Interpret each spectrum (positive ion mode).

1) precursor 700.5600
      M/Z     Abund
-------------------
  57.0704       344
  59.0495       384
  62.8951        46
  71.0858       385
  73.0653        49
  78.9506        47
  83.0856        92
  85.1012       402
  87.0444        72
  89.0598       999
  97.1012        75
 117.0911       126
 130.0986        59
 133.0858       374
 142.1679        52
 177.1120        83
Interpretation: Fragment formulas: 133.0858 C6H13O3+, 89.0598 C4H9O2+, 85.1012 C6H13+, 71.0858 C5H11+, 59.0495 C3H7O+, 57.0704 C4H9+. [M+NH4]+ of C36H74O11; a weak lead is CCCCCCCCCCCCCCCCOCCOCCOCCOCCOCCOCCOCCOCCOCCOCCO or something close to it. (p = 0.52). RT = 507 s.
Candidates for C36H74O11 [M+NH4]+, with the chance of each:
  CCCCCCCCCCCCCCCCOCCOCCOCCOCCOCCOCCOCCOCCOCCOCCO: 40%
  none of these: 60%

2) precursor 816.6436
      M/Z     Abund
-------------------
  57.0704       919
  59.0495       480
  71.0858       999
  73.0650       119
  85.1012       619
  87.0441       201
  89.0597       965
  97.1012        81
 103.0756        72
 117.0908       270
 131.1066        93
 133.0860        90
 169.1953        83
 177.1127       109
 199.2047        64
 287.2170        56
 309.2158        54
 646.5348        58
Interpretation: Likely formula C42H86O13 ([M+NH4]+, ion C42H90NO13+). Class: Organooxygen compounds. (p = 0.94). RT = 508 s.
Candidates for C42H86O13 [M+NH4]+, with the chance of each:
  CCCCCCCCCCCCCCCCCCOCCOCCOCCOCCOCCOCCOCCOCCOCCOCCOCCOCCO: 30%
  none of these: 70%

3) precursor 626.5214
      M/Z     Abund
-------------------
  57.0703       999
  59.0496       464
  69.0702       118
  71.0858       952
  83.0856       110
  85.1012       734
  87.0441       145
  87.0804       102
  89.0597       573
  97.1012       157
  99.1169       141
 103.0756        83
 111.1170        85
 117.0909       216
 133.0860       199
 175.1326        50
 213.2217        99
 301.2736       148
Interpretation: Fragment formulas: 71.0858 C5H11+, 57.0703 C4H9+. [M+NH4]+ of C33H68O9; a weak lead is CCCCCCCCCCCCCCOCC(C)OCC(C)OCC(C)OCCOCCOCCOCCOCCO or something close to it. (p = 0.51). RT = 509 s

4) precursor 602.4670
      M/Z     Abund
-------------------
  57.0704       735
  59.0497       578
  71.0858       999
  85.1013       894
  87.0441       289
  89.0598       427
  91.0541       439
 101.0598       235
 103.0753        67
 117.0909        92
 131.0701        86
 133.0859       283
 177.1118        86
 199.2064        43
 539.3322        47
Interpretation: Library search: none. No confident formula. Fragments with one fitting formula: 85.1013 C6H13+, 71.0858 C5H11+, 57.0704 C4H9+. RT = 510 s

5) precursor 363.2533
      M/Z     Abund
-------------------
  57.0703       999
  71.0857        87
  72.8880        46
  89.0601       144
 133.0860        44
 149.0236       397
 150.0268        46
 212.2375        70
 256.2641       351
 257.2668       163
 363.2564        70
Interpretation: Peaks explained: 149.0236 C8H5O3+, 71.0857 C5H11+, 57.0703 C4H9+. [M+H]+ of C22H34O4; a weak lead is Diheptyl phthalate, CCCCCCCOC(=O)c1ccccc1C(=O)OCCCCCCC or something close to it. (p = 0.60). RT = 510 s.
Candidates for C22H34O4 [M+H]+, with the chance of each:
  Diisoheptyl phthalate, CC(C)CCCCOC(=O)c1ccccc1C(=O)OCCCCC(C)C: 30%
  Diheptyl phthalate, CCCCCCCOC(=O)c1ccccc1C(=O)OCCCCCCC: 13%
  bis(4,4-dimethylpentyl) benzene-1,2-dicarboxylate, CC(C)(C)CCCOC(=O)c1ccccc1C(=O)OCCCC(C)(C)C: 8%
  bis(2-ethylpentyl) benzene-1,2-dicarboxylate, CCCC(CC)COC(=O)c1ccccc1C(=O)OCC(CC)CCC: 5%
  bis(4-methylhexyl) benzene-1,2-dicarboxylate, CCC(C)CCCOC(=O)c1ccccc1C(=O)OCCCC(C)CC: 5%
  none of these: 39%

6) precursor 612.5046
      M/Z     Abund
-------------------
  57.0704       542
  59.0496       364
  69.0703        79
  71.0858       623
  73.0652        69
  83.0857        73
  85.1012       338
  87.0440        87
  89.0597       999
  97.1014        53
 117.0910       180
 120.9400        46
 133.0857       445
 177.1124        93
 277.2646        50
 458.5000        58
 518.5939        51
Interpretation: Fragments: 117.0910 C6H13O2+, 87.0440 C4H7O2+, 85.1012 C6H13+, 71.0858 C5H11+, 59.0496 C3H7O+, 57.0704 C4H9+. [M+NH4]+ of C32H66O9; a weak lead is CCCCCCCCCCCCOCCOCCOCCOCCOCCOCCOCCOCCOCCCC or something close to it. (p = 0.64). RT = 510 s.
Candidates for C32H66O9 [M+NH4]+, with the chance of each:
  CCCCCCCCCCCCOCCOCCOCCOCCOCCOCCOCCOCCOCCCC: 64%
  CCCCCCCCCCCCCCCCOCCOCCOCCOCCOCCOCCOCCOCCO: 4%
  none of these: 32%

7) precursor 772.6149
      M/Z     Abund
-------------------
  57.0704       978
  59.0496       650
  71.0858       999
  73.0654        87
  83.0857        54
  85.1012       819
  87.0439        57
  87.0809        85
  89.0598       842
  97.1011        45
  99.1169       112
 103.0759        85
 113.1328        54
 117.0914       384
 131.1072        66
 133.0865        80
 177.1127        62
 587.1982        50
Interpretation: Assigned ions: 89.0598 C4H9O2+, 71.0858 C5H11+, 57.0704 C4H9+. [M+NH4]+ of C40H82O12; a weak lead is CCCCCCCCCCCCCCCCCCOCCOCCOCCOCCOCCOCCOCCOCCOCCOCCOCCO or something close to it. (p = 0.52). RT = 512 s.
Candidates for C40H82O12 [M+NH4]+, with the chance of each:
  CCCCCCCCCCCCCCCCCCOCCOCCOCCOCCOCCOCCOCCOCCOCCOCCOCCO: 34%
  none of these: 66%

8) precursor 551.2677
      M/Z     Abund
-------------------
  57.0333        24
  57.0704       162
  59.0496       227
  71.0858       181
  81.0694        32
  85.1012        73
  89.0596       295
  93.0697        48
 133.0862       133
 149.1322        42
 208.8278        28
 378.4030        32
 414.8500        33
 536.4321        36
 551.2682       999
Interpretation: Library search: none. Tentative formulas, best first: C25H43O13+, score 0.32. Fragments with one fitting formula: 89.0596 C4H9O2+, 71.0858 C5H11+, 59.0496 C3H7O+. Possible markers: 89.0596 (polyethylene glycol unit). RT = 513 s

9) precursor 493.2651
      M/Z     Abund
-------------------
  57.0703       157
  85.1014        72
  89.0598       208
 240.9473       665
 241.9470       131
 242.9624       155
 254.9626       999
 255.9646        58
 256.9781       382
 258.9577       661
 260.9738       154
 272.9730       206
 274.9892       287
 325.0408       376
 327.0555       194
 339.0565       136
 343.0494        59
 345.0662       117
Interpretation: Best ion formula, uncertain: C23H41O11+. The call may need more than this one scan. Much of the strong signal is not assigned to this ion. RT = 513 s

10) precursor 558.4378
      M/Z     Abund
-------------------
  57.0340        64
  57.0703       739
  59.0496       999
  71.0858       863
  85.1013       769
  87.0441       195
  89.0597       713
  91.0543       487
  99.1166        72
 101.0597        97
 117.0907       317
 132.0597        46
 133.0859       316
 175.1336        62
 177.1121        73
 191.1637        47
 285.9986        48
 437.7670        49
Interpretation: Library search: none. Tentative formulas, best first: C31H60NO7+, score 0.37. Fragments with one fitting formula: 85.1013 C6H13+, 71.0858 C5H11+, 59.0496 C3H7O+. RT = 514 s

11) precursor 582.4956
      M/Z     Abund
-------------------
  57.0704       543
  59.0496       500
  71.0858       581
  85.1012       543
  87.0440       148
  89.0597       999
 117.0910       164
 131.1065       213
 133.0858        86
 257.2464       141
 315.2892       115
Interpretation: Assigned ions: 71.0858 C5H11+, 57.0704 C4H9+. Likely formula C31H64O8 ([M+NH4]+, ion C31H68NO8+). (p = 0.99). RT = 514 s.
Candidates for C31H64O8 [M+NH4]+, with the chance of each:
  CCCCCCCCCCCCOCC(C)OCC(C)OCC(C)OCC(C)OCC(C)OCCOCCO: 9%
  CCCCCCCCCCCCCOCC(C)OCC(C)OCC(C)OCC(C)OCCOCCOCCO: 4%
  none of these: 87%

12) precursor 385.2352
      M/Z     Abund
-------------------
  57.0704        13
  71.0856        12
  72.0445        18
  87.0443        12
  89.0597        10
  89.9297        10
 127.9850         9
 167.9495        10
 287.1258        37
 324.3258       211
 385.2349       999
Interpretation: Ion formula C22H34NaO4+; adduct and structure open. Another ion of the same compound would help confirm this. RT = 515 s

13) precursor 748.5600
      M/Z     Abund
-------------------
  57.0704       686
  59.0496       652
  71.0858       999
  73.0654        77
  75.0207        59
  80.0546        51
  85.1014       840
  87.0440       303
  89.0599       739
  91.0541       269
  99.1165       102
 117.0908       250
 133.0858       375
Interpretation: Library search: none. No confident formula. Fragments with one fitting formula: 89.0599 C4H9O2+, 85.1014 C6H13+, 71.0858 C5H11+. Possible markers: 89.0599 (polyethylene glycol unit). RT = 515 s

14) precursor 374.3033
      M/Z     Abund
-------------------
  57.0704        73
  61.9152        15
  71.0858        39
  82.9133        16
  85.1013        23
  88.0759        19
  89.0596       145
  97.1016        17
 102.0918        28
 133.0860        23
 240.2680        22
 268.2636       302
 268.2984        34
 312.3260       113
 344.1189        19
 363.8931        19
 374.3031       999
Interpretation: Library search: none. No confident formula. Fragments with one fitting formula: 89.0596 C4H9O2+, 71.0858 C5H11+, 57.0704 C4H9+. Possible markers: 89.0596 (polyethylene glycol unit). RT = 516 s

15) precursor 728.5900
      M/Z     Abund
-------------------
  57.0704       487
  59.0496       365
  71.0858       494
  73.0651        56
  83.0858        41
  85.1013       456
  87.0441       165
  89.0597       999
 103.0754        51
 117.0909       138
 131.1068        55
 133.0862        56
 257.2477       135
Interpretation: Peaks explained: 85.1013 C6H13+, 71.0858 C5H11+, 57.0704 C4H9+. [M+NH4]+ of C38H78O11; a weak lead is CCCCCCCCCCCCCCCCCCOCCOCCOCCOCCOCCOCCOCCOCCOCCOCCO or something close to it. (p = 0.52). RT = 516 s.
Candidates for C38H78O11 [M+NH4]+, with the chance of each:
  CCCCCCCCCCCCCCCCCCOCCOCCOCCOCCOCCOCCOCCOCCOCCOCCO: 39%
  none of these: 61%

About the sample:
Acquired on: Q Exactive
This injection: run type: standard; material: standard mix; method: C18 reverse phase, positive mode, Q Exactive
Dataset: CMI - SEED - Cecum Metabolomics
Keywords: rat, cecum, SEED, CMI
